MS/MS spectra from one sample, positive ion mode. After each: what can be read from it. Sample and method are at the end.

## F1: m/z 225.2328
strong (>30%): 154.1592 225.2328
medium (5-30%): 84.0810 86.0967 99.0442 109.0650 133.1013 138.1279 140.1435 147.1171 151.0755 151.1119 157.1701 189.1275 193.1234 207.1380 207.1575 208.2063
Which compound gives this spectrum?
Likely formula C14H28N2 ([M+H]+, ion C14H29N2+). (p = 0.81). RT = 8.1 min.
Fragment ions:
84.0810 C5H10N+
86.0967 C5H12N+
138.1279 C9H16N+ loss of C5H13N
140.1435 C9H18N+ loss of C5H11N
154.1592 C10H20N+ loss of C4H9N
157.1701 C9H21N2+ loss of C5H8
208.2063 C14H26N+ loss of NH3
225.2328 precursor

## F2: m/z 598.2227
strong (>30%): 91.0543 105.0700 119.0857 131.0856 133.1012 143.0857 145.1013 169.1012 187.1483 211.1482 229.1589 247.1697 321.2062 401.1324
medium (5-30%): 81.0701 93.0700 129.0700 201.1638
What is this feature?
Tentative formulas, best first: C38H32NO6+ (score 0.66, explains 100%). If C38H32NO6+: main product ions: 401.1324 C32H17+, 229.1589 C16H21O+, 211.1482 C16H19+, 187.1483 C14H19+, 169.1012 C13H13+, 145.1013 C11H13+, 143.0857 C11H11+, 133.1012 C10H13+, 131.0856 C10H11+, 129.0700 C10H9+, 119.0857 C9H11+, 105.0700 C8H9+, 93.0700 C7H9+, 91.0543 C7H7+, 81.0701 C6H9+. RT = 8.1 min

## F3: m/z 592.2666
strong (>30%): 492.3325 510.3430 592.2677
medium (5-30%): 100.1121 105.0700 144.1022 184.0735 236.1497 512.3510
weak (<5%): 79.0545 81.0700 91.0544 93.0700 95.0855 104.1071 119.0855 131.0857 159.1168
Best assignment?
Small ions: 144.1022 C7H14NO2+, 105.0700 C8H9+, 100.1121 C6H14N+. RT = 8.3 min

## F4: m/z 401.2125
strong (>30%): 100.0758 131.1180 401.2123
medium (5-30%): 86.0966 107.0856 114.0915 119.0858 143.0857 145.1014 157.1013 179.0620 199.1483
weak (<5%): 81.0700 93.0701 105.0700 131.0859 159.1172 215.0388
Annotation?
Small ions: 157.1013 C12H13+, 145.1014 C11H13+, 143.0857 C11H11+, 131.1180 C6H15N2O+, 119.0858 C9H11+, 114.0915 C6H12NO+, 107.0856 C8H11+, 100.0758 C5H10NO+, 86.0966 C5H12N+. RT = 8.6 min

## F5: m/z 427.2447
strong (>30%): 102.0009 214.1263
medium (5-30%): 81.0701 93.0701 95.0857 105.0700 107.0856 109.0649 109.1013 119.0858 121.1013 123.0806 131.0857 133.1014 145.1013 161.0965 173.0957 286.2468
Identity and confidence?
Ion formula probably C21H35N2O7+. This ion alone may not settle the call. (p = 0.69). RT = 9.3 min.
Fragment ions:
81.0701 C6H9+
93.0701 C7H9+
95.0857 C7H11+
105.0700 C8H9+
107.0856 C8H11+
109.0649 C7H9O+
109.1013 C8H13+
119.0858 C9H11+
121.1013 C9H13+
123.0806 C8H11O+
131.0857 C10H11+
133.1014 C10H13+
145.1013 C11H13+
161.0965 C11H13O+
173.0957 C12H13O+

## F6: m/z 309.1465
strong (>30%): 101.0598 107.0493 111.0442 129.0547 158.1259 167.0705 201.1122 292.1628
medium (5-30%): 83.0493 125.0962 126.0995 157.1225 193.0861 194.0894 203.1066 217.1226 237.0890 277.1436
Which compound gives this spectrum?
Ion formula probably C14H26ClO5+. (p = 0.75). RT = 8.8 min.
Fragment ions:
83.0493 C5H7O+
101.0598 C5H9O2+
107.0493 C7H7O+
111.0442 C6H7O2+
125.0962 C8H13O+
129.0547 C6H9O3+
157.1225 C9H17O2+
167.0705 C9H11O3+
201.1122 C10H17O4+
237.0890 C10H18ClO4+ loss of C4H8O

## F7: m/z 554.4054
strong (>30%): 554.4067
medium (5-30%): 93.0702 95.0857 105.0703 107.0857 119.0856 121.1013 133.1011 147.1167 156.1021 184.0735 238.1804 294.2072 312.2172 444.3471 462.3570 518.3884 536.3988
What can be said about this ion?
Small ions: 156.1021 C8H14NO2+, 147.1167 C11H15+, 133.1011 C10H13+, 121.1013 C9H13+, 119.0856 C9H11+, 107.0857 C8H11+, 105.0703 C8H9+, 95.0857 C7H11+, 93.0702 C7H9+. RT = 7.4 min

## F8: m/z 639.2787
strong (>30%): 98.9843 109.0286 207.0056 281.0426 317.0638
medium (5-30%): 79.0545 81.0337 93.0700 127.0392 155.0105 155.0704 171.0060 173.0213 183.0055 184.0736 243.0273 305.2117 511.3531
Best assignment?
Tentative formulas, best first: C28H48O14P+ (score 0.57, explains 93%). Top candidate: [M+H]+ of C28H47O14P. If C28H48O14P+: main product ions: 317.0638 C9H18O10P+, 305.2117 C19H29O3+, 281.0426 C9H14O8P+, 243.0273 C6H12O8P+, 207.0056 C6H8O6P+, 183.0055 C4H8O6P+, 173.0213 C3H10O6P+, 171.0060 C3H8O6P+, 155.0704 C8H11O3+, 155.0105 C3H8O5P+, 127.0392 C6H7O3+, 109.0286 C6H5O2+, 98.9843 H4O4P+, 93.0700 C7H9+, 81.0337 C5H5O+, 79.0545 C6H7+. RT = 8.7 min

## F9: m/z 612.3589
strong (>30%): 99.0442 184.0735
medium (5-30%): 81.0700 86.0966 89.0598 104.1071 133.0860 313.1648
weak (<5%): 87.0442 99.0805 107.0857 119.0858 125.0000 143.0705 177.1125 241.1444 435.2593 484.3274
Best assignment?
Small ions: 133.0860 C6H13O3+, 104.1071 C5H14NO+, 99.0442 C5H7O2+, 89.0598 C4H9O2+, 86.0966 C5H12N+, 81.0700 C6H9+. RT = 8.3 min

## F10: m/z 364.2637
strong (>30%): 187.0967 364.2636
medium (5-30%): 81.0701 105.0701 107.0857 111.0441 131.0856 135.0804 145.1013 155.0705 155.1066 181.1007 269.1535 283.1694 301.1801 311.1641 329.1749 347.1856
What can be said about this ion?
Small ions: 155.1066 C9H15O2+, 155.0705 C8H11O3+, 145.1013 C11H13+, 135.0804 C9H11O+, 131.0856 C10H11+, 111.0441 C6H7O2+, 107.0857 C8H11+, 105.0701 C8H9+, 81.0701 C6H9+. RT = 8.4 min

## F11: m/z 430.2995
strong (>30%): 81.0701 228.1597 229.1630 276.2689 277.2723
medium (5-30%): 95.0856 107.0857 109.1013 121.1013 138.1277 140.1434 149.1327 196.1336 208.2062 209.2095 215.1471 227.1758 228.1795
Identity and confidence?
Likely formula C22H40N2O6 ([M+H]+, ion C22H41N2O6+). The selected precursor is its M+1 isotope peak. (p = 0.92). RT = 8.3 min

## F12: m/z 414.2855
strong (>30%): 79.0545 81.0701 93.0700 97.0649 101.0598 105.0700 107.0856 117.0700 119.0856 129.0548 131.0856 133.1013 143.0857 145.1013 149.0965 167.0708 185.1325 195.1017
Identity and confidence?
Likely formula C22H36O6 ([M+NH4]+, ion C22H40NO6+). (p = 0.89). RT = 8.7 min.
Fragment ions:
79.0545 C6H7+
81.0701 C6H9+
93.0700 C7H9+
97.0649 C6H9O+
101.0598 C5H9O2+
105.0700 C8H9+
107.0856 C8H11+
117.0700 C9H9+
119.0856 C9H11+
129.0548 C6H9O3+
131.0856 C10H11+
133.1013 C10H13+
143.0857 C11H11+
145.1013 C11H13+
149.0965 C10H13O+
167.0708 C9H11O3+
185.1325 C14H17+
195.1017 C11H15O3+

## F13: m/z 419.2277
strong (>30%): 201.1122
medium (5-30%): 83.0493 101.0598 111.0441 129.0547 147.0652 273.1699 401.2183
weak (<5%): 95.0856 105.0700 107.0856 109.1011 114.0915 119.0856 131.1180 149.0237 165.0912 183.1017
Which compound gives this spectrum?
Likely (AA-BD)2 linear, O=C(O)CCCCC(=O)OCCCCOC(=O)CCCCC(=O)OCCCCO or a close isomer (C20H34O9, [M+H]+). (p = 0.72). RT = 7.6 min.
Possible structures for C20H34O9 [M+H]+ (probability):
18% (AA-BD)2 linear, O=C(O)CCCCC(=O)OCCCCOC(=O)CCCCC(=O)OCCCCO
82% something else
Fragment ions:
83.0493 C5H7O+
101.0598 C5H9O2+
111.0441 C6H7O2+
129.0547 C6H9O3+
147.0652 C6H11O4+
201.1122 C10H17O4+
273.1699 C14H25O5+
401.2183 C20H33O8+ loss of H2O

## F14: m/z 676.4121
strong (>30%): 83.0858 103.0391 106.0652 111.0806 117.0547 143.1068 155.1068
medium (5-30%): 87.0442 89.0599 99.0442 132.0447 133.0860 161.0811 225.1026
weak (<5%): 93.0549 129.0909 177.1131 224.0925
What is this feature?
Ion formula C30H62NO15+; adduct and structure open. Class: Carboxylic acids and derivatives. This scan alone may not settle the call. (p = 0.96). RT = 7.5 min.
Fragment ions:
83.0858 C6H11+
87.0442 C4H7O2+
89.0599 C4H9O2+
93.0549 C3H9O3+
99.0442 C5H7O2+
103.0391 C4H7O3+
111.0806 C7H11O+
117.0547 C5H9O3+
129.0909 C7H13O2+
133.0860 C6H13O3+
143.1068 C8H15O2+
155.1068 C9H15O2+
161.0811 C7H13O4+

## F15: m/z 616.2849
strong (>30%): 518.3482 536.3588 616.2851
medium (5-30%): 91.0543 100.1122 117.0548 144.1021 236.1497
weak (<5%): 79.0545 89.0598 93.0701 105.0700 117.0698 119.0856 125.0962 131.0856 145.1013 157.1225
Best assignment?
Small ions: 144.1021 C7H14NO2+, 117.0548 C5H9O3+, 100.1122 C6H14N+, 91.0543 C7H7+. RT = 8.8 min

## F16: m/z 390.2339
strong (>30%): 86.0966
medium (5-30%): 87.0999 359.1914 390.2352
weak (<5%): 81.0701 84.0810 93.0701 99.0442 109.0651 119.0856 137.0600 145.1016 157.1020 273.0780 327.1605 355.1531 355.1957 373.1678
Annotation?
Precursor loses CH5N to 359.1914. Small ions: 86.0966 C5H12N+. RT = 7.2 min

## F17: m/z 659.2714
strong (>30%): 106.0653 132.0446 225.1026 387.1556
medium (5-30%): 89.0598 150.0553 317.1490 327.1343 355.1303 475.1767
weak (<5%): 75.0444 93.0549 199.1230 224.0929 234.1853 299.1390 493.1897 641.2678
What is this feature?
Likely formula C35H38N4O9 ([M+H]+, ion C35H39N4O9+). Class: Benzene and substituted derivatives. (p = 0.87). RT = 7.6 min.
Possible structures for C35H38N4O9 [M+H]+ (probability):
20% O=C(Nc1ccc(Cc2ccc(NC(=O)OCC(O)CO)cc2)cc1)Nc1ccc(Cc2ccc(NC(=O)OCC(O)CO)cc2)cc1 (in silico)
80% something else
Fragment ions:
106.0653 C7H8N+
132.0446 C8H6NO+
150.0553 C8H8NO2+
225.1026 C14H13N2O+
234.1853 C15H24NO+
317.1490 C17H21N2O4+
327.1343 C18H19N2O4+
387.1556 C20H23N2O6+
475.1767 C28H27O7+

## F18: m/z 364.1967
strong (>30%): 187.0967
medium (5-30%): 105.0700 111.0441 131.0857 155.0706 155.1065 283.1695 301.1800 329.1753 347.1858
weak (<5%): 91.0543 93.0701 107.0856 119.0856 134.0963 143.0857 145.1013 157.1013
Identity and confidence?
Likely formula C16H26O8 ([M+NH4]+, ion C16H30NO8+). (p = 0.88). RT = 8.4 min.
Possible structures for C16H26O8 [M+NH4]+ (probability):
13% COC(=O)CCCCC(=O)OCCOC(=O)CCCCC(=O)OC (in silico)
5% COC(=O)CCCCC(=O)COCOC(=O)CCCCC(=O)OC
82% something else
Fragment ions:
91.0543 C7H7+
93.0701 C7H9+
105.0700 C8H9+
107.0856 C8H11+
111.0441 C6H7O2+
119.0856 C9H11+
131.0857 C10H11+
143.0857 C11H11+
145.1013 C11H13+
155.0706 C8H11O3+
155.1065 C9H15O2+
157.1013 C12H13+
187.0967 C9H15O4+

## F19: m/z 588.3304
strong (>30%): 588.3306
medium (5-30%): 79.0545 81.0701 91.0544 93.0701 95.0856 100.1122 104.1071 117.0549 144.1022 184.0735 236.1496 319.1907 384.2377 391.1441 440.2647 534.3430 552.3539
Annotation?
Precursor loses HCl to 552.3539. Small ions: 144.1022 C7H14NO2+, 117.0549 C5H9O3+, 104.1071 C5H14NO+, 100.1122 C6H14N+, 95.0856 C7H11+, 93.0701 C7H9+, 91.0544 C7H7+, 81.0701 C6H9+, 79.0545 C6H7+. RT = 7.8 min

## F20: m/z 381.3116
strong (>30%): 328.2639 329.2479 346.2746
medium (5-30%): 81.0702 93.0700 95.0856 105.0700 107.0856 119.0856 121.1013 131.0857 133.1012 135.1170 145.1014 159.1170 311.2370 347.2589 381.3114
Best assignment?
Ion formula probably C22H41N2O3+. The call may need more than this one scan. (p = 0.64). RT = 9.0 min.
Fragment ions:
81.0702 C6H9+
93.0700 C7H9+
95.0856 C7H11+
105.0700 C8H9+
107.0856 C8H11+
119.0856 C9H11+
121.1013 C9H13+
131.0857 C10H11+
133.1012 C10H13+
135.1170 C10H15+
145.1014 C11H13+
159.1170 C12H15+
328.2639 C22H34NO+ loss of 2 H2O + NH3
346.2746 C22H36NO2+ loss of H2O + NH3
381.3114 precursor

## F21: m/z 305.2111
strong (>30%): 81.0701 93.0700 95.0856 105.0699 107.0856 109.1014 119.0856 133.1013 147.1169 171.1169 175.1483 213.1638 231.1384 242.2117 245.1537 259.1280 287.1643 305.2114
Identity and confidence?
Ion formula C19H29O3+; adduct and structure open. (p = 0.96). RT = 9.2 min.
Fragment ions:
81.0701 C6H9+
93.0700 C7H9+
95.0856 C7H11+
105.0699 C8H9+
107.0856 C8H11+
109.1014 C8H13+
119.0856 C9H11+
133.1013 C10H13+
147.1169 C11H15+
171.1169 C13H15+
175.1483 C13H19+
213.1638 C16H21+ loss of C3H8O3
231.1384 C15H19O2+ loss of C4H10O
245.1537 C16H21O2+ loss of C3H8O
305.2114 precursor

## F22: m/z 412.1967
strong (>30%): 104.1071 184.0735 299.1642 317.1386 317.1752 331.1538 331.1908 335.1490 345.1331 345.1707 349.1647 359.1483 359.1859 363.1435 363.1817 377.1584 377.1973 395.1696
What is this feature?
Precursor loses NH3 to 395.1696. Small ions: 104.1071 C5H14NO+. RT = 7.3 min

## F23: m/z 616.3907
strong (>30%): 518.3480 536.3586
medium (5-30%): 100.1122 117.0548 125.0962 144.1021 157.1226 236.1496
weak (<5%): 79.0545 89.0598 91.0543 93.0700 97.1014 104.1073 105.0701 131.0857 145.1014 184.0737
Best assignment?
Ion formula C28H58NO13+; adduct and structure open. This scan alone may not settle the call. RT = 8.8 min

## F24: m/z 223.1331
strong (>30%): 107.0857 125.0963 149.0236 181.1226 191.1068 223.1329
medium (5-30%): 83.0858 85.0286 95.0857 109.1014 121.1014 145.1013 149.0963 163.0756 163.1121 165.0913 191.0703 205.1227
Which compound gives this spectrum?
Ion formula C13H19O3+; adduct and structure open. (p = 1.00). RT = 7.9 min.
Fragment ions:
83.0858 C6H11+
85.0286 C4H5O2+
95.0857 C7H11+
107.0857 C8H11+
109.1014 C8H13+
121.1014 C9H13+
125.0963 C8H13O+ loss of C5H6O2
145.1013 C11H13+ loss of C2H6O3
149.0963 C10H13O+ loss of C3H6O2
163.0756 C10H11O2+ loss of C3H8O
163.1121 C11H15O+ loss of C2H4O2
165.0913 C10H13O2+ loss of C3H6O
181.1226 C11H17O2+ loss of C2H2O
191.1068 C12H15O2+ loss of CH4O
205.1227 C13H17O2+ loss of H2O
223.1329 precursor

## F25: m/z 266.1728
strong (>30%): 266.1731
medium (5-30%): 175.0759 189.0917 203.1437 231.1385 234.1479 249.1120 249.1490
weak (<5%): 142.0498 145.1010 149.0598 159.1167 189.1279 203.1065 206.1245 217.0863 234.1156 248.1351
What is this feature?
Ion formula C13H25NNaO3+; adduct and structure open. This ion alone may not settle the call. RT = 8.2 min

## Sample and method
Source given for the study: Ocean Environmental Samples
Mass spectrometer: Q Exactive
Sample metadata: method: Q Exactive
Project: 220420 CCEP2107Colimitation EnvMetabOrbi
Keywords: Ocean
Repository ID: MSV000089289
